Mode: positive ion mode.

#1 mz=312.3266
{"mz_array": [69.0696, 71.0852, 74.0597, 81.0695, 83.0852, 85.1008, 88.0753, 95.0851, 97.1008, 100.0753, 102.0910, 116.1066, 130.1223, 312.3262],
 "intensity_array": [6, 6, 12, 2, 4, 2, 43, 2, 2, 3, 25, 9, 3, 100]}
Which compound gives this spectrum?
Tentatively Icosanamide, CCCCCCCCCCCCCCCCCCCC(N)=O or a related isomer (C20H41NO, [M+H]+). Likely class: Fatty Acyls. (p = 0.52). Retention time: 12.4 min.
Candidates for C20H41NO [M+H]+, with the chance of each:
Icosanamide, CCCCCCCCCCCCCCCCCCCC(N)=O (0.35)
not listed (0.65)

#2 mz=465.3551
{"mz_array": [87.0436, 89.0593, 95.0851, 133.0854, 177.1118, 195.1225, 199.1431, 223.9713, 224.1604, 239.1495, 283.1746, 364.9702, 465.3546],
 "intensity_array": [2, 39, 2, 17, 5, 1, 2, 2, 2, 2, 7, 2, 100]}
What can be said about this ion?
Low-mass fragments fit 95.0851 C7H11+, 89.0593 C4H9O2+, 87.0436 C4H7O2+. Formula candidates: C23H49N2O7+, score 0.15. Retention time: 12.3 min.

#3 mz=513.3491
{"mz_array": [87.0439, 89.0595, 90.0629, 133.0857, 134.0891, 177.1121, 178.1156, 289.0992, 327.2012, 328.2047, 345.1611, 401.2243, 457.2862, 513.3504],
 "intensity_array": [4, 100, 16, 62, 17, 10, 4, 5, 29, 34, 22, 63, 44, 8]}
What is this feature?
Neutral losses: C4H8 to 457.2862. Low-mass fragments fit 133.0857 C6H13O3+, 89.0595 C4H9O2+. Retention time: 12.4 min.

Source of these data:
Source: Streptomyces coelicolor
Mass spectrometer: Orbitrap ID-X
Preparation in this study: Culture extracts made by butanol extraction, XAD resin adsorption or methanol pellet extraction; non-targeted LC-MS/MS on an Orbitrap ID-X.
Extract: butanol
Method: Orbitrap ID-X LC-MS/MS
Study: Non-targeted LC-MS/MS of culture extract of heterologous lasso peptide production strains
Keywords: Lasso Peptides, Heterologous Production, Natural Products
